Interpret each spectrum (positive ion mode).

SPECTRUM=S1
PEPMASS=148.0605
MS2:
56.0503   5.2% "C3H6N+ (loss of C2H4O4)"
60.0452   7.6% "C2H6NO+ (loss of C3H4O3)"
67.0549   2.6%
70.0295   2.0%
74.0242   4.7% "C2H4NO2+ (loss of C3H6O2)"
84.0449   100.0% "C4H6NO+ (loss of CH2O2 + H2O)"
84.0813   7.9%
85.0290   3.3%
85.0653   13.9%
88.0398   13.3% "C3H6NO2+ (loss of C2H4O2)"
102.0553   21.4% "C4H8NO2+ (loss of CH2O2)"
102.0916   7.1%
106.0502   8.6% "C3H8NO3+ (loss of C2H2O)"
130.0499   17.0% "C5H8NO3+ (loss of H2O)"
148.0603   4.1% "C5H10NO4+ (precursor)"
Interpretation: Likely glutamic acid, NC(CCC(=O)O)C(=O)O (C5H9NO4, [M+H]+). Likely class: Carboxylic acids and derivatives. (p = 0.89). CE 27.5.
Structure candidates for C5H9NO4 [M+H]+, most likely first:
- glutamic acid, NC(CCC(=O)O)C(=O)O: 0.89
- something else: 0.11

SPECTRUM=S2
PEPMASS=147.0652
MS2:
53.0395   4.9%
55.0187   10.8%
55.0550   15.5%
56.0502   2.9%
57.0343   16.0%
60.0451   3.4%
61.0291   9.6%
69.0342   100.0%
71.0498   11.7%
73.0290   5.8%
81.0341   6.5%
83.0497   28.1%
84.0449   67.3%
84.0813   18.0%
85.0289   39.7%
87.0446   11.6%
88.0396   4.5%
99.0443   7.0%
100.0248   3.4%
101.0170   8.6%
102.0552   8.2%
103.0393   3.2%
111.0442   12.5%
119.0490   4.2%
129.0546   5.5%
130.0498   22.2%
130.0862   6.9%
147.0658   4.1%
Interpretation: Precursor loses 2 H2O to 111.0442, C2H4O2 to 87.0446, CH2O2 + H2O to 83.0497. Low-mass fragments fit 129.0546 C6H9O3+, 102.0552 C4H8NO2+, 99.0443 C5H7O2+, 87.0446 C4H7O2+, 85.0289 C4H5O2+, 84.0813 C5H10N+, 84.0449 C4H6NO+, 83.0497 C5H7O+, 81.0341 C5H5O+, 73.0290 C3H5O2+, 71.0498 C4H7O+, 69.0342 C4H5O+. Often a marker: 84.0813 (lysine or pipecolate immonium), 84.0449 (glutamate or glutamine fragment); isomers are possible. No formula scored well. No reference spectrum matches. CE 27.5.

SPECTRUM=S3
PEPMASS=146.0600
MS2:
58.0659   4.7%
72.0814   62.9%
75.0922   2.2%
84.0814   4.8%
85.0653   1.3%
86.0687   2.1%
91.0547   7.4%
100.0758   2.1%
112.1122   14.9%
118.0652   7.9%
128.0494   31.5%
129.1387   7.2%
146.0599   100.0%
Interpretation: Best ion formula, uncertain: C9H8NO+. CE 27.5.

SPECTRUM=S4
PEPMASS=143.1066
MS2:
55.0550   15.9% "C4H7+ (loss of C4H8O2)"
56.9655   20.2%
57.0707   17.4% "C4H9+ (loss of C4H6O2)"
67.0550   7.5% "C5H7+ (loss of C3H8O2)"
69.0341   6.5% "C4H5O+ (loss of C4H10O)"
70.0131   2.4%
71.0497   100.0% "C4H7O+ (loss of C4H8O)"
73.0654   11.4% "C4H9O+ (loss of C4H6O)"
79.0183   39.7%
79.0547   6.2% "C6H7+ (loss of C2H8O2)"
83.0497   9.0% "C5H7O+ (loss of C3H8O)"
83.0860   9.4% "C6H11+ (loss of C2H4O2)"
85.0653   47.3% "C5H9O+ (loss of C3H6O)"
88.0236   52.9%
97.0286   8.1%
97.1014   14.8% "C7H13+ (loss of CH2O2)"
107.0857   34.6% "C8H11+ (loss of 2 H2O)"
125.0961   27.3% "C8H13O+ (loss of H2O)"
143.1068   12.6% "C8H15O2+ (precursor)"
Interpretation: Ion C8H15O2+, likely [M+H]+ of C8H14O2; structure open. (p = 0.82). CE 27.5.

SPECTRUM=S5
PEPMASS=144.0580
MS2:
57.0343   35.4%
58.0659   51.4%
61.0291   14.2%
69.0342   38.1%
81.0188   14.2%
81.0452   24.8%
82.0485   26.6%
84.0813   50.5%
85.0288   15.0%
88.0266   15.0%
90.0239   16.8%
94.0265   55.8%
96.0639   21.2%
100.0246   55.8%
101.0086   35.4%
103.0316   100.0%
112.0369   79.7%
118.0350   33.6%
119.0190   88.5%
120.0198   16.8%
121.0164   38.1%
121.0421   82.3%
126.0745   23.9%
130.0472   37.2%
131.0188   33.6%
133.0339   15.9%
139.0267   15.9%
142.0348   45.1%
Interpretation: Low-mass fragments fit 84.0813 C5H10N+, 81.0452 C4H5N2+. Often a marker: 84.0813 (lysine or pipecolate immonium); isomers are possible. No formula scored well. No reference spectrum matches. CE 27.5.

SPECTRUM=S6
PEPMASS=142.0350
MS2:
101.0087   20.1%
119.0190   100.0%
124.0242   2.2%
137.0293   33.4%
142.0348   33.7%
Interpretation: Reads as magnesium adduct ion (MgC4H8NO3+). (p = 0.95). CE 27.5.

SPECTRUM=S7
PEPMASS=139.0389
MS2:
56.9656   3.2%
65.0393   6.5% "C5H5+ (loss of C2H2O3)"
93.0337   3.5%
98.9756   3.4%
111.0442   4.4% "C6H7O2+ (loss of CO)"
116.9859   3.0%
121.0284   100.0% "C7H5O2+ (loss of H2O)"
134.9963   2.4%
139.0388   7.3% "C7H7O3+ (precursor)"
Interpretation: [M+H]+ of C7H6O3; best candidate, uncertain: Salicylic acid, O=C(O)c1ccccc1O. (p = 0.55). CE 27.5.
Structure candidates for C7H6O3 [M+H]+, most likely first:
- Salicylic acid, O=C(O)c1ccccc1O: 0.55
- 4-oxocyclohexa-1,5-diene-1-carboxylic acid, O=C1C=CC(C(=O)O)=CC1: 0.04
- something else: 0.41

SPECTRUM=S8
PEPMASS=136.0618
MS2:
94.0403   2.0% "C4H4N3+ (loss of CH2N2)"
119.0353   5.8% "C5H3N4+ (loss of NH3)"
136.0616   100.0% "C5H6N5+ (precursor)"
Interpretation: Composition C5H6N5+; not identified further. (p = 1.00). CE 27.5.

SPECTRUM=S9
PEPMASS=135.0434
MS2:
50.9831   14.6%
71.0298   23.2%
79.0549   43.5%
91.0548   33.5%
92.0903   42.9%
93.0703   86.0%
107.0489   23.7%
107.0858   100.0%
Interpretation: Composition C8H7O2+; not identified further. Much of the strong signal is not assigned to this ion. CE 27.5.

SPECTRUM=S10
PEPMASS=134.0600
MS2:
79.0547   20.0% "C6H7+ (loss of C2HNO)"
106.0654   100.0% "C7H8N+ (loss of CO)"
134.0599   16.3% "C8H8NO+ (precursor)"
Interpretation: Composition C8H8NO+; not identified further. (p = 1.00). CE 27.5.
Structure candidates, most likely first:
- 2-Amino-3-methylbenzoic acid, Cc1cccc(C(=O)O)c1N as [M+H-H2O]+: 0.27
- 2-Oxindole, O=C1Cc2ccccc2N1 as [M+H]+: 0.05
- Mandelonitrile, N#CC(O)c1ccccc1 as [M+H]+: 0.04
- 2-Amino-4-methylbenzoic acid, Cc1ccc(C(=O)O)c(N)c1 as [M+H-H2O]+: 0.03
- something else: 0.61

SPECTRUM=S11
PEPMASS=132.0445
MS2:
53.0393   2.0%
72.9377   2.0%
86.0971   6.8%
88.0048   1.8%
92.0905   1.1%
95.0495   3.6%
97.0098   2.2%
98.0075   1.1%
104.0498   36.1% "C7H6N+ (loss of CO)"
132.0444   100.0% "C8H6NO+ (precursor)"
Interpretation: Best ion formula, uncertain: C8H6NO+. This spectrum alone may not be enough to confirm it. (p = 0.84). CE 27.5.

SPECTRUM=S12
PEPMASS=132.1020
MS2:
86.0969   100.0% "C5H12N+ (loss of CH2O2)"
132.1015   2.5% "C6H14NO2+ (precursor)"
Interpretation: Ion C6H14NO2+, likely [M+H]+ of C6H13NO2; structure open. (p = 0.99). CE 27.5.
Structure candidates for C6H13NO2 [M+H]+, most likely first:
- Leucine, CC(C)CC(N)C(=O)O: 0.47
- Isoleucine, CCC(C)C(N)C(=O)O: 0.12
- Norleucine, CCCCC(N)C(=O)O: 0.03
- something else: 0.38

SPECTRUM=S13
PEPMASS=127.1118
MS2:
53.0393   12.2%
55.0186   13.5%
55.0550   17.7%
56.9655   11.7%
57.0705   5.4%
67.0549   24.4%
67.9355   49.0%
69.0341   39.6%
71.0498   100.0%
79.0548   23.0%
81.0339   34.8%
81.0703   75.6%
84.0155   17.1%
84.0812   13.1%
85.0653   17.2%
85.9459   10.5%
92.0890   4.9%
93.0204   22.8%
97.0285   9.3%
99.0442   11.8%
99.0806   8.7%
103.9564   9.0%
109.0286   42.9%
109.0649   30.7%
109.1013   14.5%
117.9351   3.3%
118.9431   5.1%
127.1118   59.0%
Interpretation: Precursor loses H2O to 109.1013, C3H6 to 85.0653, C2H6O to 81.0703, C4H8 to 71.0498. Low-mass fragments fit 109.1013 C8H13+, 99.0806 C6H11O+, 85.0653 C5H9O+, 84.0812 C5H10N+, 81.0703 C6H9+, 71.0498 C4H7O+, 69.0341 C4H5O+, 67.0549 C5H7+, 57.0705 C4H9+. No formula scored well. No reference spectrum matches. CE 27.5.

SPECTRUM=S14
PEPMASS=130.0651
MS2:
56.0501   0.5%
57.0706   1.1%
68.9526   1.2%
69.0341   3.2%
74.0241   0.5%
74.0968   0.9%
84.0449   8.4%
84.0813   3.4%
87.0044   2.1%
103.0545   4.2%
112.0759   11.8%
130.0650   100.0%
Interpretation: Best ion formula, uncertain: C9H8N+. This spectrum alone may not be enough to confirm it. CE 27.5.

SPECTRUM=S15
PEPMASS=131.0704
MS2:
53.0030   2.6%
55.0186   2.3%
55.0550   4.4% "C4H7+ (loss of C2H4O3)"
56.9655   9.3%
57.0342   8.6% "C3H5O+ (loss of C3H6O2)"
57.0707   10.1% "C4H9+ (loss of C2H2O3)"
67.0549   22.0% "C5H7+ (loss of CH2O2 + H2O)"
68.9527   2.4%
69.0341   8.9% "C4H5O+ (loss of C2H6O2)"
69.0705   100.0% "C5H9+ (loss of CH2O3)"
71.0498   30.4% "C4H7O+ (loss of C2H4O2)"
72.0813   4.3%
83.0860   2.4%
84.0813   2.5%
85.0653   57.7% "C5H9O+ (loss of CH2O2)"
86.0969   6.8%
88.0047   9.1%
88.0234   4.9%
95.0495   11.4% "C6H7O+ (loss of 2 H2O)"
95.0859   5.5%
97.0098   17.7%
98.9755   2.2%
103.0545   49.0%
113.0598   25.5% "C6H9O2+ (loss of H2O)"
113.0793   21.7%
113.0962   4.1%
115.9641   2.6%
131.0699   10.7% "C6H11O3+ (precursor)"
Interpretation: [M+H]+ of C6H10O3; probably Mevalolactone, CC1(O)CCOC(=O)C1 or a near isomer. (p = 0.75). CE 27.5.
Structure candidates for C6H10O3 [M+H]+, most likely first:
- Mevalolactone, CC1(O)CCOC(=O)C1: 0.48
- 5-hydroxy-6-methyloxan-2-one, CC1OC(=O)CCC1O: 0.03
- something else: 0.49

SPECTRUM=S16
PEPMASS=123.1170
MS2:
55.0549   4.1% "C4H7+ (loss of C5H8)"
56.9656   41.6%
57.0705   4.0% "C4H9+ (loss of C5H6)"
67.0549   14.8% "C5H7+ (loss of C4H8)"
70.0130   2.5%
79.0183   30.2%
79.0547   30.5% "C6H7+ (loss of C3H8)"
80.0500   2.6%
81.0704   100.0% "C6H9+ (loss of C3H6)"
88.0236   56.4%
95.0495   8.8%
95.0859   13.5% "C7H11+ (loss of C2H4)"
97.0285   5.8%
100.0245   3.6%
105.0335   3.1%
108.0763   3.7%
123.1168   32.2% "C9H15+ (precursor)"
Interpretation: Best ion formula, uncertain: C9H15+. This spectrum alone may not be enough to confirm it. (p = 0.78). CE 27.5.

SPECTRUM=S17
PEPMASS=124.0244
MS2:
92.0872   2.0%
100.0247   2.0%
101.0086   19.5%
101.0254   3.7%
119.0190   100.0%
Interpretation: Reads as magnesium adduct ion (MgC4H6NO2+). (p = 0.91). CE 27.5.

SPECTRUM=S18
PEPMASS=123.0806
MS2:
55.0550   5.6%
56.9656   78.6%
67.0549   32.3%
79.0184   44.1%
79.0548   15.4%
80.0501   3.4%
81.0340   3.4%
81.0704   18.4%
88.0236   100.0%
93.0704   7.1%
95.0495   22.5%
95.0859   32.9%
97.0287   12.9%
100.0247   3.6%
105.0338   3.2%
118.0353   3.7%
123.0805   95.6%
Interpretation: Ion C8H11O+, likely [M+H]+ of C8H10O; structure open. CE 27.5.

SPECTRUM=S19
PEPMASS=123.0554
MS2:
56.9655   2.1%
78.0343   0.8%
79.0183   0.7%
80.0500   20.4% "C5H6N+ (loss of HNCO)"
88.0235   1.9%
96.0447   5.8% "C5H6NO+ (loss of HCN)"
100.0102   0.8%
106.0290   1.9% "C6H4NO+ (loss of NH3)"
123.0553   100.0% "C6H7N2O+ (precursor)"
Interpretation: Likely Nicotinamide, NC(=O)c1cccnc1 (C6H6N2O, [M+H]+). (p = 0.84). CE 27.5.
Structure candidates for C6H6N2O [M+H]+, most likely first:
- Nicotinamide, NC(=O)c1cccnc1: 0.84
- something else: 0.16

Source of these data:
Organism listed for the study: Prunus persica
Mass spectrometer: Q Exactive
Data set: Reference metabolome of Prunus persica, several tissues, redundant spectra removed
